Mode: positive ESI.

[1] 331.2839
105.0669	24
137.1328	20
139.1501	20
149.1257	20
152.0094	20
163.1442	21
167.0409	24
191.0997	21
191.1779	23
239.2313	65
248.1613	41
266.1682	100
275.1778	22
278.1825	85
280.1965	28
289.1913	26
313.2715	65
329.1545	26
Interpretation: Best ion formula, uncertain: C19H39O4+. Some main peaks are unassigned, so the spectrum may be mixed. Eluted at 9.2 min.

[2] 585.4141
109.1000	16	C8H13+
123.1168	13	C9H15+
135.1133	13
145.0495	45	C6H9O4+
149.1306	15
161.1324	22	C12H17+
175.1471	35	C13H19+
187.1488	19
203.1784	25	C15H23+
205.1934	20
217.1960	25
393.3522	13	C29H45+ loss of C7H12O6
405.3533	14
423.3602	72	C30H47O+ loss of C6H10O5
424.3641	29
441.3716	100	C30H49O2+ loss of C6H8O4
442.3717	19
585.4188	14	C36H57O6+ (precursor)
Interpretation: Best ion formula, uncertain: C36H57O6+. Eluted at 9.0 min.

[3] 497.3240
81.0702	10	C6H9+
98.9854	30
111.1176	9
135.1123	5
139.1445	6
155.0091	100	C3H8O5P+
156.0139	9
173.0206	35	C3H10O6P+
229.0455	61	C6H14O7P+
231.0503	5
249.2599	8
251.2690	5
267.2706	5
321.2000	5
325.3118	7
423.2918	12
439.2299	5
497.3252	87	C24H50O8P+ (precursor)
Interpretation: A weak lead: LPG O-18:1, C24H49O8P, [M+H]+. This scan alone may not settle the call. Eluted at 9.0 min.

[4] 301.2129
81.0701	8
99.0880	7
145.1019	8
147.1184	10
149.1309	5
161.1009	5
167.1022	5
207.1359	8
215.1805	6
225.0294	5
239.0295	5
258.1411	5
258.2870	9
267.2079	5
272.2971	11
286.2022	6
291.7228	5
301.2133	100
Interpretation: The ion is C18H30NaO2+. Another ion of the same compound would help confirm this. Eluted at 8.9 min.

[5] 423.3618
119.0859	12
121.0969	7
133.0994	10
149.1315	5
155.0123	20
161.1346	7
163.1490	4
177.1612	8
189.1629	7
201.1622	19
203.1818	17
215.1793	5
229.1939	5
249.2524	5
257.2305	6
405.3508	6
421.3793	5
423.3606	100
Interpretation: Best ion formula, uncertain: C30H47O+. Eluted at 9.1 min.

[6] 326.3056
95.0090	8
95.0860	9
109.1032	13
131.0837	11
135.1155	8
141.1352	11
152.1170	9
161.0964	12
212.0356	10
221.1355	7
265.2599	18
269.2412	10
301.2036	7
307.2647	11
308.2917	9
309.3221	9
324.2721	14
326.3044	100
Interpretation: Best ion formula, uncertain: C20H40NO2+. Eluted at 8.9 min.

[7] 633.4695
137.0611	3
287.9139	3
309.2839	3
319.2224	8	C18H32NaO3+
320.2333	4
337.1713	3
337.2331	66	C18H34NaO4+
338.2413	10
418.2221	3
432.0640	3
457.3896	3	C27H53O5+ loss of C9H13NaO2
469.3074	4
538.5224	12
539.5121	4
587.3776	3
616.8296	3
630.4677	4
633.4707	100	C36H66NaO7+ (precursor)
Interpretation: Best ion formula, uncertain: C36H66NaO7+. Eluted at 9.1 min.

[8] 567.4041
145.0488	19	C6H9O4+
189.1632	4	C14H21+
201.1637	11	C15H21+
203.1788	10	C15H23+
229.1940	4	C17H25+
423.3617	100	C30H47O+ loss of C6H8O4
424.3650	30
425.3674	4
Interpretation: Best ion formula, uncertain: C36H55O5+. Class: Prenol lipids. Eluted at 9.0 min.
Chance of each structure for C36H56O6 [M+H-H2O]+: CC1=C(O)C(=O)CC(OC2CC(C)(C)CC3C4=CCC5C6(C)CCC(O)C(C)(CO)C6CCC5(C)C4(C)CCC23C)O1, p=14%; not listed, p=86%

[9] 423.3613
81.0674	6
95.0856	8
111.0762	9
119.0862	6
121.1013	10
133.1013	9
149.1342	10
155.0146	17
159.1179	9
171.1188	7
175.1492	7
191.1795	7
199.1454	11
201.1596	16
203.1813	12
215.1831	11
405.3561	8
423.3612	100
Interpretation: Best ion formula, uncertain: C30H47O+. Eluted at 9.0 min.

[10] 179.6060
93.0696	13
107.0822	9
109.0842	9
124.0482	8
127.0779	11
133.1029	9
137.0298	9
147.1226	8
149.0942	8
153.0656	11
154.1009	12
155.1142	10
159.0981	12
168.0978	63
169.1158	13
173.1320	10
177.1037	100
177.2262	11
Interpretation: No annotation. Eluted at 9.0 min.

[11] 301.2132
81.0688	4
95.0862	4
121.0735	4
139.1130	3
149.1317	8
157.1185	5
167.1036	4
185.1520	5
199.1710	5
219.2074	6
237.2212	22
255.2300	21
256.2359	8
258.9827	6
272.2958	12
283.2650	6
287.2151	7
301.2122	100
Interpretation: Best ion formula, uncertain: C18H30NaO2+. Eluted at 9.0 min.

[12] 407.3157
83.0857	7	C6H11+
123.0444	54	C7H7O2+
149.0586	7	C9H9O2+
155.0096	8
163.0712	5
183.0367	7
189.0856	5
201.1620	10
335.1947	6
336.1924	6
343.1831	8
361.3178	13
389.0302	6
389.3057	100	C25H41O3+ loss of H2O
390.3047	15
405.2944	7
405.8124	8
407.3151	65	C25H43O4+ (precursor)
Interpretation: Likely formula C25H42O4 ([M+H]+, ion C25H43O4+). Eluted at 9.0 min.

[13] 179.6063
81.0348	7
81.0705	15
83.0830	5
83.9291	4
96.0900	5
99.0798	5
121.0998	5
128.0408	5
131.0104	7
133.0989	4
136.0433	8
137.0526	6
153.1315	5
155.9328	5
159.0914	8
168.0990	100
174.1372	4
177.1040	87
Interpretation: No annotation. Eluted at 8.9 min.

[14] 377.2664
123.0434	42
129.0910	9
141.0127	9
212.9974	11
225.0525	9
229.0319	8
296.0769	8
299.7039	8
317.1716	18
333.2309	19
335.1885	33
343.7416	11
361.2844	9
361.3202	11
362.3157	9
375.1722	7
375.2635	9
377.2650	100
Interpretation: Best ion formula, uncertain: C21H38NaO4+. Another ion of the same compound would help confirm this. Eluted at 9.0 min.

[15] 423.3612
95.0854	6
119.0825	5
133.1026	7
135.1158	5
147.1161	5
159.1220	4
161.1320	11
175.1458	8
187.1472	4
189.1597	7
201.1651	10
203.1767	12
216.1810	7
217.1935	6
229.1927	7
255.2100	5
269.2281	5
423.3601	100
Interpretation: Best ion formula, uncertain: C30H47O+. Eluted at 9.0 min.

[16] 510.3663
109.1013	13	C8H13+
121.1007	6	C9H13+
123.1166	8	C9H15+
133.1021	6
135.1168	11	C10H15+
142.0252	100	C2H9NO4P+
147.1172	4	C11H15+
151.1467	4	C11H19+
161.1300	10
162.1367	6
175.1505	7
187.1474	5	C14H19+
203.1814	9
365.3171	17	C20H46O3P+ loss of C9H7NO
369.3437	56
370.3549	23
508.3262	4
510.3599	35
Interpretation: [M+H]+ of C29H52NO4P; a weak lead is CC(C)CCCC(C)C1CCC2C3CC=C4CC(OP(=O)(O)OCCN)CCC4(C)C3CCC12C or something close to it. Eluted at 9.0 min.
Chance of each structure for C29H52NO4P [M+H]+: CC(C)CCCC(C)C1CCC2C3CC=C4CC(OP(=O)(O)OCCN)CCC4(C)C3CCC12C, p=16%; not listed, p=84%

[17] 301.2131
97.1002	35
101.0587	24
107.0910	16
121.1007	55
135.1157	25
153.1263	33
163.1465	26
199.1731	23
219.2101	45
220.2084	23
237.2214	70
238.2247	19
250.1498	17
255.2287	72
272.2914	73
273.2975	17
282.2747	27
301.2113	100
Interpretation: The ion is C18H30NaO2+. Another ion of the same compound would help confirm this. Eluted at 9.0 min.

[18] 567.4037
145.0486	14	C6H9O4+
177.1633	4	C13H21+
189.1630	4	C14H21+
201.1624	9	C15H21+
203.1786	8	C15H23+
423.3615	100	C30H47O+ loss of C6H8O4
424.3647	29
425.3719	5
Interpretation: Best ion formula, uncertain: C36H55O5+. Class: Prenol lipids. Eluted at 9.0 min.
Chance of each structure for C36H56O6 [M+H-H2O]+: CC1=C(O)C(=O)CC(OC2CC(C)(C)CC3C4=CCC5C6(C)CCC(O)C(C)(CO)C6CCC5(C)C4(C)CCC23C)O1, p=14%; not listed, p=86%

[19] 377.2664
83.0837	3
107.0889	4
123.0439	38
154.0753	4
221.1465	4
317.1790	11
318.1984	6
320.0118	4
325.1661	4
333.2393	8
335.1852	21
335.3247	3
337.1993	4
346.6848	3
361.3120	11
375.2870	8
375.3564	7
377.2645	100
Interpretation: Best ion formula, uncertain: C21H38NaO4+. Another ion of the same compound would help confirm this. Eluted at 9.0 min.

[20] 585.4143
145.0499	39	C6H9O4+
161.1311	22	C12H17+
163.1483	14	C12H19+
173.1320	14	C13H17+
175.1489	24
191.1805	17
203.1777	30
205.1555	24
205.1928	19
207.1764	19
217.1918	37
257.2282	13
405.3493	16	C30H45+ loss of C6H12O6
423.3592	88	C30H47O+ loss of C6H10O5
424.3646	15
441.3716	100	C30H49O2+ loss of C6H8O4
442.3742	38
585.4185	14	C36H57O6+ (precursor)
Interpretation: Best ion formula, uncertain: C36H57O6+. Another ion of the same compound would help confirm this. Eluted at 9.1 min.

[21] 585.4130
135.1161	15	C10H15+
145.0428	17
147.1150	19
149.1341	12
159.1162	19	C12H15+
161.1307	38
173.1291	13
175.1485	39	C13H19+
177.1600	14
189.1631	22	C14H21+
205.1571	15	C14H21O+
205.1953	20	C15H25+
217.1952	51	C16H25+
365.3244	14
423.3604	78	C30H47O+ loss of C6H10O5
424.3610	31
441.3705	100	C30H49O2+ loss of C6H8O4
442.3775	37	C30H50O2+•
Interpretation: Best ion formula, uncertain: C36H57O6+. Eluted at 9.0 min.

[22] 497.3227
97.1013	6	C7H13+
98.9832	23	H4O4P+
155.0096	100	C3H8O5P+
173.0189	16
229.0462	36	C6H14O7P+
423.2881	8	C21H44O6P+ loss of C3H6O2
497.3224	41	C24H50O8P+ (precursor)
Interpretation: A weak lead: LPG O-18:1, C24H49O8P, [M+H]+. This scan alone may not settle the call. Eluted at 9.0 min.

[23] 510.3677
85.1009	5	C6H13+
95.0855	6	C7H11+
121.1018	5	C9H13+
133.1012	7	C10H13+
142.0256	100	C2H9NO4P+
147.1167	12	C11H15+
149.1336	14
161.1319	17	C12H17+
176.1502	4
365.3221	33
366.3252	8
369.3502	55	C27H45+ loss of C2H8NO4P
370.3547	9
492.3427	7
Interpretation: [M+H]+ of C29H52NO4P; a weak lead is CC(C)CCCC(C)C1CCC2C3CC=C4CC(OP(=O)(O)OCCN)CCC4(C)C3CCC12C or something close to it. Eluted at 9.0 min.
Chance of each structure for C29H52NO4P [M+H]+: CC(C)CCCC(C)C1CCC2C3CC=C4CC(OP(=O)(O)OCCN)CCC4(C)C3CCC12C, p=16%; not listed, p=84%

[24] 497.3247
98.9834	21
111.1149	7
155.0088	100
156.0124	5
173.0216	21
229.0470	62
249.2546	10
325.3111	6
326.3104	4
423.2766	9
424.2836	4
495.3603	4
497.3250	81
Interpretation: Best ion formula, uncertain: C24H50O8P+. This scan alone may not settle the call. Eluted at 9.1 min.

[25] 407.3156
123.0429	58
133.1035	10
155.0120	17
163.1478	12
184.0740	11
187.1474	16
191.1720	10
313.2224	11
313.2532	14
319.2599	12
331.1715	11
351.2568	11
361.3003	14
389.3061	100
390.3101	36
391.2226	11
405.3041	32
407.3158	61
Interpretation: The ion is C25H43O4+. Eluted at 9.0 min.

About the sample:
Organism: Mus musculus
Acquired on: Bruker impact HD (Q-TOF)
Time: embryonic day 17.5
Material: feces
Data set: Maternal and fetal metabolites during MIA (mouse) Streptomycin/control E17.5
